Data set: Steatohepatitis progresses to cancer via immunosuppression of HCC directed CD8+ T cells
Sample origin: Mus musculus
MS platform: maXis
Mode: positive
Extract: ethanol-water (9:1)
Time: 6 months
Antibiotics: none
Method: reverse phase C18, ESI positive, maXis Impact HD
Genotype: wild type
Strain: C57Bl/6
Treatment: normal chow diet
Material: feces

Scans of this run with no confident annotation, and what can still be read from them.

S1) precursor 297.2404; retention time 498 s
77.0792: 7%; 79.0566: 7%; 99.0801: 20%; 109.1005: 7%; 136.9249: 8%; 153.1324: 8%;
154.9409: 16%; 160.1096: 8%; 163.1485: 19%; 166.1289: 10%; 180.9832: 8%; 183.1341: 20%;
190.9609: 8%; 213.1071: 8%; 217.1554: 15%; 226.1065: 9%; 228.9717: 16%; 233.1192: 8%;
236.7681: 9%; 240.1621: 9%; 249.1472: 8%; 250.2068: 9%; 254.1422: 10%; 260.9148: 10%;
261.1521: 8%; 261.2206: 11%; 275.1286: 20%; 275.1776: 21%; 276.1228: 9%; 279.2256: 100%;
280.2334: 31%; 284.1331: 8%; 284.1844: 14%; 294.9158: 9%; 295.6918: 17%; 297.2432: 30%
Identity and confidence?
Fragments: 261.2206 C18H29O+, 109.1005 C8H13+, 99.0801 C6H11O+. Best ion formula, uncertain: C18H33O3+.

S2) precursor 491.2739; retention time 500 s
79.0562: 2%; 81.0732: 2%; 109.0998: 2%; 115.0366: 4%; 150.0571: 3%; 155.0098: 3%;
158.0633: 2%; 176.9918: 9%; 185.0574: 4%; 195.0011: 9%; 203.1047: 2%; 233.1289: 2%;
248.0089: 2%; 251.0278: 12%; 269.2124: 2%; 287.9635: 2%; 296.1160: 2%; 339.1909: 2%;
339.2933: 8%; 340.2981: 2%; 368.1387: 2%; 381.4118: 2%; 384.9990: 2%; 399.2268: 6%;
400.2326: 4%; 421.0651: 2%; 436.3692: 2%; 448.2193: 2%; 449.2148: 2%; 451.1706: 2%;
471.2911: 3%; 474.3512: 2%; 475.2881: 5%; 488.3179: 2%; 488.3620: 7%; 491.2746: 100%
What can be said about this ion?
The ion is C22H45NaO8P+. This ion alone may not settle the call.

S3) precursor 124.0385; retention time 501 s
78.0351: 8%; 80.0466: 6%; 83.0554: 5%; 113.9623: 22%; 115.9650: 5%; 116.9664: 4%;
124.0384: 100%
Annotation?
Best ion formula, uncertain: C6H6NO2+. This scan alone may not settle the call.

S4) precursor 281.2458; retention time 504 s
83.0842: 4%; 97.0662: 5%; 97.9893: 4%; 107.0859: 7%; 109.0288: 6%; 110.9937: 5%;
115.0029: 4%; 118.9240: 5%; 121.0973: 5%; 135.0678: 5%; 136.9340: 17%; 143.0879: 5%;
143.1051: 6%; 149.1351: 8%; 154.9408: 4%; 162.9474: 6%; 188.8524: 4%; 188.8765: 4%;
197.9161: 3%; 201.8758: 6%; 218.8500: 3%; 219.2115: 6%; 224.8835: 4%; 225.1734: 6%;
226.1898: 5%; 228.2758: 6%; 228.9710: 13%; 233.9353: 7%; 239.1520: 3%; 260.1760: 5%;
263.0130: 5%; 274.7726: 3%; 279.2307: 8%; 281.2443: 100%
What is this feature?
Main product ions: 143.1051 C8H15O2+, 107.0859 C8H11+. Best ion formula, uncertain: C18H33O2+.

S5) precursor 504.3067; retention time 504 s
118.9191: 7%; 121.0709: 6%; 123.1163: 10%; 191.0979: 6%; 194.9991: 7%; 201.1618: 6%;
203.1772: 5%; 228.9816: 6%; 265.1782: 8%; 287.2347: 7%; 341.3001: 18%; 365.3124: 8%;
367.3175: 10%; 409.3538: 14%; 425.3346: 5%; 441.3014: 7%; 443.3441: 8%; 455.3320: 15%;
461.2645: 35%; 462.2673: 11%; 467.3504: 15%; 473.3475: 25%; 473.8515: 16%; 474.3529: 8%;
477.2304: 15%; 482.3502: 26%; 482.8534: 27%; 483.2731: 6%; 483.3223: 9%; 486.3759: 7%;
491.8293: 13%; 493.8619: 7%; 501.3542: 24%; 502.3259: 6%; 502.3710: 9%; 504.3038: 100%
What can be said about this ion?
The ion is C23H48NNaO7P+. This scan alone may not settle the call.

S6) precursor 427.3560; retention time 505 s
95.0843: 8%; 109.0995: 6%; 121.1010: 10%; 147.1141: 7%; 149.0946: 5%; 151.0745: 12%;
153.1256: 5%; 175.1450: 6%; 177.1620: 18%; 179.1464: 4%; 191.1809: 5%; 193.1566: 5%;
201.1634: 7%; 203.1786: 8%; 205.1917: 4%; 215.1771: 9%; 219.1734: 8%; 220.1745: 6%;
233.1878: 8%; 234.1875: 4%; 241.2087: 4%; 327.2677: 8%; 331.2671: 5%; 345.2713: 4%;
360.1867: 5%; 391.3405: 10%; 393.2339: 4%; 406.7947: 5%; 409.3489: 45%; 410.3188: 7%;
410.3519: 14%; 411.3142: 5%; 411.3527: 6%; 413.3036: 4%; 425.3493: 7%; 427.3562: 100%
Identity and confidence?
The ion is C29H47O2+. This scan alone may not settle the call.

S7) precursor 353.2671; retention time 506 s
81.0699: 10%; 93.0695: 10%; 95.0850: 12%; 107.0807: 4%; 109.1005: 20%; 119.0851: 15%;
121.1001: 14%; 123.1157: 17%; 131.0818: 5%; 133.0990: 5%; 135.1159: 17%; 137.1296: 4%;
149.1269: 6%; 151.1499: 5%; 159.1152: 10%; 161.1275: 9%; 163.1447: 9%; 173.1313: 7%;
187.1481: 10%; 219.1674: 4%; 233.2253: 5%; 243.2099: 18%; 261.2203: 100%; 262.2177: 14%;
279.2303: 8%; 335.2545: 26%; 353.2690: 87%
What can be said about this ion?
Mass differences fit H2O to 335.2545. Assigned ions: 335.2545 C21H35O3+, 261.2203 C18H29O+, 243.2099 C18H27+, 109.1005 C8H13+. Tentatively the lipid MG 18:3 (C21H36O4, [M+H]+).

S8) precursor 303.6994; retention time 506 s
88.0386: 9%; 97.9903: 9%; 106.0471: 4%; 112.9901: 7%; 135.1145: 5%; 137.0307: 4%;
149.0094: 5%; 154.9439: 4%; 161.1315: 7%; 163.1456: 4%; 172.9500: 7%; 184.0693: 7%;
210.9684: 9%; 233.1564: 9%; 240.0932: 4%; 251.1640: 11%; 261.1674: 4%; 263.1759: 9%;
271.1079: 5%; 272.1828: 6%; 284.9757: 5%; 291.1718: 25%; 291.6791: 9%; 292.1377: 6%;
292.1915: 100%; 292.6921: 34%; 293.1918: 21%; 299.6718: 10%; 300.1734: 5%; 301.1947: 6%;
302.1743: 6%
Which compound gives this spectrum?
By mass alone: 88.0386 C3H6NO2+. No confident formula. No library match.

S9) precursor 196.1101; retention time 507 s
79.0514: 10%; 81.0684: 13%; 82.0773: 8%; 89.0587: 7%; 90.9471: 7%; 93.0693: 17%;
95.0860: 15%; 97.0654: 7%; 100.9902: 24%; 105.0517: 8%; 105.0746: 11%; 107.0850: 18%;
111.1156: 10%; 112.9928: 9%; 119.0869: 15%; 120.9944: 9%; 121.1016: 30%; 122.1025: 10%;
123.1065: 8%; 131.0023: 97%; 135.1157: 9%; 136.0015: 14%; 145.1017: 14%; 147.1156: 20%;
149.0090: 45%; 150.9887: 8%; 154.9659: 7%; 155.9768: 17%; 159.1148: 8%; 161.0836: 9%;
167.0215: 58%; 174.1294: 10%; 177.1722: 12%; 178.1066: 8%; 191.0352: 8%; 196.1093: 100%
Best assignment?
By mass alone: 147.1156 C11H15+, 107.0850 C8H11+, 93.0693 C7H9+. No confident formula. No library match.

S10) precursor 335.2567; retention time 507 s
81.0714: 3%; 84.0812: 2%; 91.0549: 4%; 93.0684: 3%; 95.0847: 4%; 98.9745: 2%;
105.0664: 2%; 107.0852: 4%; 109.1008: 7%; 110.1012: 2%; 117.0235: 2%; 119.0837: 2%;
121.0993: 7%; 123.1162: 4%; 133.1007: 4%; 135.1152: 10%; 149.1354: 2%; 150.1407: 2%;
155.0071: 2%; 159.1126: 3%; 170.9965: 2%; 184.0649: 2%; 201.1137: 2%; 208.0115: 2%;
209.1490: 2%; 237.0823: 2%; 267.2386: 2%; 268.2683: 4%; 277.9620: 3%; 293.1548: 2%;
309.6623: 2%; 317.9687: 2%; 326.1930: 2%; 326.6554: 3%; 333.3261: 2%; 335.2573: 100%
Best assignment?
By mass alone: 123.1162 C9H15+, 109.1008 C8H13+, 107.0852 C8H11+. No confident formula. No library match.

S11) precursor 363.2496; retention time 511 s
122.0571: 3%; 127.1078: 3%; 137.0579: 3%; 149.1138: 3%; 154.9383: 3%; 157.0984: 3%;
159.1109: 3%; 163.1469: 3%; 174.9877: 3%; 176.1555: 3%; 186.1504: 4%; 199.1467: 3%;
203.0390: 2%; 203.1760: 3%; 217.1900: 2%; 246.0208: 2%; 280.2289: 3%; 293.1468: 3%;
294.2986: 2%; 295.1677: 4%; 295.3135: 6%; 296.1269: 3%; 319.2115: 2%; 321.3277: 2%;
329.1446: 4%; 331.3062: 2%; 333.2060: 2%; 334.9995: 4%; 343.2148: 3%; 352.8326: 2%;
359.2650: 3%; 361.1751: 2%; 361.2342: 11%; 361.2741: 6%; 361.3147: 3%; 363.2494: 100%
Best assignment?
Mass differences fit C6H10O4 to 217.1900. Best ion formula, uncertain: C20H36NaO4+. This scan alone may not settle the call.

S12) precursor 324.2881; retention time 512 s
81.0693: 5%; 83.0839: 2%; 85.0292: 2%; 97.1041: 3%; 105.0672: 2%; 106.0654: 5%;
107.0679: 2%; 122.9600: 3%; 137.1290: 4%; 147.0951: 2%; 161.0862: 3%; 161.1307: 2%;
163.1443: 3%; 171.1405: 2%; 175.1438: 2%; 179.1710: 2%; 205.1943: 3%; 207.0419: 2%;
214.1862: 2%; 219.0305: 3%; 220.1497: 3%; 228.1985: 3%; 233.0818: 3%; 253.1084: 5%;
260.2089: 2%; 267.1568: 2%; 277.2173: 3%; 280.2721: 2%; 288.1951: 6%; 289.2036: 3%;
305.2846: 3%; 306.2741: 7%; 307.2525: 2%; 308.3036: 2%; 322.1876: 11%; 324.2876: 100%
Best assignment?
Peaks explained: 106.0654 C7H8N+, 81.0693 C6H9+. Best ion formula, uncertain: C20H38NO2+.

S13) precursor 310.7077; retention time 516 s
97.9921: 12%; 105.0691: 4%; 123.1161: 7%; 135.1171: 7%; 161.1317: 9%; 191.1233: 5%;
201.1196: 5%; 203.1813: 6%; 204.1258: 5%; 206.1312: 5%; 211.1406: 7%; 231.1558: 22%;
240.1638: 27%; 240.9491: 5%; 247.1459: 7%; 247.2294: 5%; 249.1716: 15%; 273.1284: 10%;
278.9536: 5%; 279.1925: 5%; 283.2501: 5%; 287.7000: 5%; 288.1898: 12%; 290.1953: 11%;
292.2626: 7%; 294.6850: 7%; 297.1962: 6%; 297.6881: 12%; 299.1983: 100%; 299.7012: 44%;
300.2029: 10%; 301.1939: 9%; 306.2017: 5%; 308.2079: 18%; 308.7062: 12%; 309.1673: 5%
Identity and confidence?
No confident formula. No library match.

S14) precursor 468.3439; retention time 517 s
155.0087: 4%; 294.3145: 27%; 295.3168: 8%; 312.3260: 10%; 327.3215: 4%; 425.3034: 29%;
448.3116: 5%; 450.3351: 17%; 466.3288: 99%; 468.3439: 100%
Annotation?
Main product ions: 327.3215 C21H43O2+, 312.3260 C20H42NO+, 294.3145 C20H40N+, 155.0087 C3H8O5P+. The ion is C23H51NO6P+.

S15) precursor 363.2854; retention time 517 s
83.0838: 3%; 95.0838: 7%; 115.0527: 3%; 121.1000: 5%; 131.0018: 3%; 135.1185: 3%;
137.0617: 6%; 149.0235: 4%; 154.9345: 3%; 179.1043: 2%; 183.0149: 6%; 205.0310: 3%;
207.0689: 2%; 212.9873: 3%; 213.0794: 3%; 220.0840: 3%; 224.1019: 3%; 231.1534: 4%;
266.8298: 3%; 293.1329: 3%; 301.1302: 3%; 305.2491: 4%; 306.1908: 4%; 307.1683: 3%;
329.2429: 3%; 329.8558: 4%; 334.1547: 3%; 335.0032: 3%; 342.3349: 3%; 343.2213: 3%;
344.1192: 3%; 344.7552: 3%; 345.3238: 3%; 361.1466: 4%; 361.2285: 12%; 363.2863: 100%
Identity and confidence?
Best ion formula, uncertain: C23H39O3+. This scan alone may not settle the call.

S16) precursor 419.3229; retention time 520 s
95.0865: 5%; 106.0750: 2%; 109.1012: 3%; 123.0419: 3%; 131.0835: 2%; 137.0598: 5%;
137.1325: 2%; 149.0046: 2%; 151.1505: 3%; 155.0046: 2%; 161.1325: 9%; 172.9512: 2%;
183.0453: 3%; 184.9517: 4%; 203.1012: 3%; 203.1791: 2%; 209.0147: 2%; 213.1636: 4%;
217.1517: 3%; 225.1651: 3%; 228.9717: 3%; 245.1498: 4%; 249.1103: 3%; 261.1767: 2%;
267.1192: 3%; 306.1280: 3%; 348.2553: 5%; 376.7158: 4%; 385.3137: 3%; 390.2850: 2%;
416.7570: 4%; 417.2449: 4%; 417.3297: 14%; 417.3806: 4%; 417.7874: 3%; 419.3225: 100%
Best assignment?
Best ion formula, uncertain: C23H44N2NaO3+. This ion alone may not settle the call.
